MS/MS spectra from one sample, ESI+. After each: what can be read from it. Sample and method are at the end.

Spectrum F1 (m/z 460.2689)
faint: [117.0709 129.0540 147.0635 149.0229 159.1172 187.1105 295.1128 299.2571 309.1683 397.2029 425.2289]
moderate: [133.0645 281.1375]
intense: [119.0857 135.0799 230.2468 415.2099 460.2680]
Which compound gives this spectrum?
Tentative composition C26H38NO6+. Retention time: 65 s.
Peak formulas, by exact mass: 119.0857: C9H11+; 133.0645: C9H9O+; 135.0799: C9H11O+; 230.2468: C14H32NO+; 281.1375: C15H21O5+ (loss of C11H17NO); 415.2099: C24H31O6+ (loss of C2H7N); 460.2680: C26H38NO6+ precursor

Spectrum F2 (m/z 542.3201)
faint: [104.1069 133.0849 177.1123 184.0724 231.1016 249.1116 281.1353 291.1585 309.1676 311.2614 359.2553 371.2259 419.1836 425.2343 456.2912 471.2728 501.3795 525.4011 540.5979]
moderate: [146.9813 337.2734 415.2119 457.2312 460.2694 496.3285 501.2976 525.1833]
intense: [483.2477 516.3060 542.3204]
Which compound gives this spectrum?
C26H50NNaO7P+; most likely C26H50NO7P as [M+Na]+. No structure assigned. Class: Glycerophospholipids. Retention time: 76 s.
Peak formulas, by exact mass: 146.9813: C2H5NaO4P+; 249.1116: C14H17O4+; 337.2734: C21H37O3+; 359.2553: C21H36NaO3+ (loss of C5H14NO4P); 457.2312: C21H39NaO7P+ (loss of C5H11N); 483.2477: C23H41NaO7P+ (loss of C3H9N); 501.2976: C26H46O7P+ (loss of H4NNa); 542.3204: C26H50NNaO7P+ precursor

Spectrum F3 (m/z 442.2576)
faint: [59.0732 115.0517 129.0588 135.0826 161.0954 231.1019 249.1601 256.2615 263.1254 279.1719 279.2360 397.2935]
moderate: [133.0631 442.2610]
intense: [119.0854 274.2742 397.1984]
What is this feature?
Tentative composition C26H36NO5+. Another ion of the same compound would help confirm this. Much of the strong signal is not assigned to this ion. Retention time: 77 s.

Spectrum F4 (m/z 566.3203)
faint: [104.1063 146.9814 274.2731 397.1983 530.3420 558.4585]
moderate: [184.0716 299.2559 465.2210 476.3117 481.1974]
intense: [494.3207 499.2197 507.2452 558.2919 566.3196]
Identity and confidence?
The ion is C28H50NNaO7P+. Retention time: 78 s.

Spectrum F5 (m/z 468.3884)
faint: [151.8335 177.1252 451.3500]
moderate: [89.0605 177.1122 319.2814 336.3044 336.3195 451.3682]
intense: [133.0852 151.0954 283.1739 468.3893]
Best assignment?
C24H54NO7+; most likely C24H50O7 as [M+NH4]+. No structure assigned. Retention time: 111 s.
Peak formulas, by exact mass: 151.0954: C6H15O4+; 283.1739: C12H27O7+ (loss of C12H27N); 468.3893: C24H54NO7+ precursor
Ranked candidates for C24H50O7 [M+NH4]+: Hexaethylene glycol monododecyl ether, CCCCCCCCCCCCOCCOCCOCCOCCOCCOCCO 39%; CC(C)CC(C)CC(OCCOCCOCCOCCOCCOCCO)C(C)(C)C 4%; CCCCCCCC(CCCC)OCCOCCOCCOCCOCCOCCO 4%; CC(C)CC(C)CC(CC(C)C)OCCOCCOCCOCCOCCOCCO 4%; something else 49%

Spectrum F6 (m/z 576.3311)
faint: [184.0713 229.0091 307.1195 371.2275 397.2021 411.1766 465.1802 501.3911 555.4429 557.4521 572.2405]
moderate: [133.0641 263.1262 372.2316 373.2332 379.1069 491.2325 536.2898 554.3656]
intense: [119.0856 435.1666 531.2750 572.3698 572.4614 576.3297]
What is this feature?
Losses from the precursor: C2H7N to 531.2750. By mass alone: 119.0856 C9H11+. Retention time: 117 s.

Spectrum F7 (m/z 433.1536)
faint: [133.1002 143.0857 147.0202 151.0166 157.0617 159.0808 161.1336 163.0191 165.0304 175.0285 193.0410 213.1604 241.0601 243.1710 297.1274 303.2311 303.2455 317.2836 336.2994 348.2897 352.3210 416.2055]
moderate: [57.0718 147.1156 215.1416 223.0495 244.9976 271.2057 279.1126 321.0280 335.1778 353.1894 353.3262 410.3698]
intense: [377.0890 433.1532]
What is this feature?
Losses from the precursor: H3PO4 to 335.1778. By mass alone: 133.1002 C10H13+. Retention time: 124 s.

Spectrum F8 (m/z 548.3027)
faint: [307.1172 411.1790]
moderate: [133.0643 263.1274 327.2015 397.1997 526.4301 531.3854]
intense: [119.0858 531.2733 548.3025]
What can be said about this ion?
C33H42NO6+; most likely C33H38O6 as [M+NH4]+. No structure assigned. Retention time: 125 s.
Peak formulas, by exact mass: 119.0858: C9H11+; 133.0643: C9H9O+; 263.1274: C15H19O4+; 397.1997: C24H29O5+ (loss of C9H13NO); 411.1790: C24H27O6+ (loss of C9H15N); 531.2733: C33H39O6+ (loss of NH3); 548.3025: C33H42NO6+ precursor

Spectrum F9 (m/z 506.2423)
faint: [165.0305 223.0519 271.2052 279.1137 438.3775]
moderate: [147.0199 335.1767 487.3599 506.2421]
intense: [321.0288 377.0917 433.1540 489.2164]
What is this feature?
C23H42NO7P2+; most likely C23H38O7P2 as [M+NH4]+. No structure assigned. Retention time: 127 s.
Peak formulas, by exact mass: 147.0199: C5H8O3P+; 279.1137: C15H20O3P+; 321.0288: C11H15O7P2+ (loss of C12H27N); 335.1767: C19H28O3P+ (loss of C4H14NO4P); 377.0917: C15H23O7P2+ (loss of C8H19N); 433.1540: C19H31O7P2+ (loss of C4H11N); 489.2164: C23H39O7P2+ (loss of NH3); 506.2421: C23H42NO7P2+ precursor
Ranked candidates for C23H38O7P2 [M+NH4]+: CC(C)(C)c1cc(C(C)(C)C)c(OP2OCC3(CO2)COP(=O)(O)OC3)c(C(C)(C)C)c1 (in silico) 18%; something else 82%

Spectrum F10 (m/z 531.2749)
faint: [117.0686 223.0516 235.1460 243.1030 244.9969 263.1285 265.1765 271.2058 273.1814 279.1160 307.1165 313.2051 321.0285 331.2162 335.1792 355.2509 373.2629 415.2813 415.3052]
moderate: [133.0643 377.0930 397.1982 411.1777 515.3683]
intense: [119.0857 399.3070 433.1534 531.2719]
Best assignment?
Tentative composition C33H39O6+. Another ion of the same compound would help confirm this. Retention time: 134 s.
Peak formulas, by exact mass: 119.0857: C9H11+; 133.0643: C9H9O+; 263.1285: C15H19O4+; 307.1165: C16H19O6+; 397.1982: C24H29O5+ (loss of C9H10O); 411.1777: C24H27O6+ (loss of C9H12); 531.2719: C33H39O6+ precursor

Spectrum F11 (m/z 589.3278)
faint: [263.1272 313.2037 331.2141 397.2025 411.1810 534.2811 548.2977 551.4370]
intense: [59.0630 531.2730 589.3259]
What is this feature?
Tentative composition C35H45N2O6+. Another ion of the same compound would help confirm this. Retention time: 135 s.
Peak formulas, by exact mass: 263.1272: C15H19O4+; 411.1810: C24H27O6+ (loss of C11H18N2); 531.2730: C33H39O6+ (loss of C2H6N2); 534.2811: C32H40NO6+ (loss of C3H5N); 548.2977: C33H42NO6+ (loss of C2H3N); 589.3259: C35H45N2O6+ precursor

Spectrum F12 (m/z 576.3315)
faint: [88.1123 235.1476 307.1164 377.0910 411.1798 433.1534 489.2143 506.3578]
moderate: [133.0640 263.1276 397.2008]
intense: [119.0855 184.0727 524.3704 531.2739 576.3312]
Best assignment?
Losses from the precursor: C2H7N to 531.2739. By mass alone: 119.0855 C9H11+. Retention time: 137 s.

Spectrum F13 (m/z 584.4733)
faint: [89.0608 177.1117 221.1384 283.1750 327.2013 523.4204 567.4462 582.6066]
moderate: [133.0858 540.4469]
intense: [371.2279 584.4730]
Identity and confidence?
Tentatively CCCCCCCCCCCCCCOCCOCCOCCOCCOCCOCCOCCOCCO or a related isomer (C30H62O9, [M+NH4]+). Class: Organooxygen compounds. Retention time: 143 s.
Peak formulas, by exact mass: 133.0858: C6H13O3+; 177.1117: C8H17O4+; 327.2013: C14H31O8+; 371.2279: C16H35O9+; 567.4462: C30H63O9+ (loss of NH3); 584.4730: C30H66NO9+ precursor
Ranked candidates for C30H62O9 [M+NH4]+: CCCCCCCCCCCCCCOCCOCCOCCOCCOCCOCCOCCOCCO 39%; CCCCCCCCCCCCC(C)OCCOCCOCCOCCOCCOCCOCCOCCO (in silico) 5%; something else 56%

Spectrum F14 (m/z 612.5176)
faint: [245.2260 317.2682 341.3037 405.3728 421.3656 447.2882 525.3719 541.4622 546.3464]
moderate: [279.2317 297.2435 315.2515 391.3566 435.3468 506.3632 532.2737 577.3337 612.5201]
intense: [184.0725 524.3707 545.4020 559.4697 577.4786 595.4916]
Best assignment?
C36H70NO6+; most likely C36H66O6 as [M+NH4]+. No structure assigned. Much of the strong signal is not assigned to this ion. Retention time: 148 s.

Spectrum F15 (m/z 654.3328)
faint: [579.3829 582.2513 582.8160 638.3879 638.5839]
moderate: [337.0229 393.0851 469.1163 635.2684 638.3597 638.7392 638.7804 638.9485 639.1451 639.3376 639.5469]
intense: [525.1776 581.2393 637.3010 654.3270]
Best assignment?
Tentatively CC(C)(C)c1ccc(OP2(=O)OCC3(CO2)COP(=O)(Oc2ccc(C(C)(C)C)cc2C(C)(C)C)OC3)c(C(C)(C)C)c1 (C33H50O8P2, [M+NH4]+). Retention time: 160 s.
Peak formulas, by exact mass: 337.0229: C11H15O8P2+; 393.0851: C15H23O8P2+; 469.1163: C21H27O8P2+ (loss of C12H27N); 525.1776: C25H35O8P2+ (loss of C8H19N); 581.2393: C29H43O8P2+ (loss of C4H11N); 637.3010: C33H51O8P2+ (loss of NH3); 654.3270: C33H54NO8P2+ precursor
Ranked candidates for C33H50O8P2 [M+NH4]+: CC(C)(C)c1ccc(OP2(=O)OCC3(CO2)COP(=O)(Oc2ccc(C(C)(C)C)cc2C(C)(C)C)OC3)c(C(C)(C)C)c1 61%; something else 39%

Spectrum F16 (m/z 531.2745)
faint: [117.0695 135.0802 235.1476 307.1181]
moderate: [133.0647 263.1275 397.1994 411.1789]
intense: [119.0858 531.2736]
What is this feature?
Tentative formulas, best first: C33H39O6+ (score 0.24, explains 94%). By mass alone: 119.0858 C9H11+. Retention time: 181 s.

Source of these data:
Species: Homo sapiens
Material: plasma
Study: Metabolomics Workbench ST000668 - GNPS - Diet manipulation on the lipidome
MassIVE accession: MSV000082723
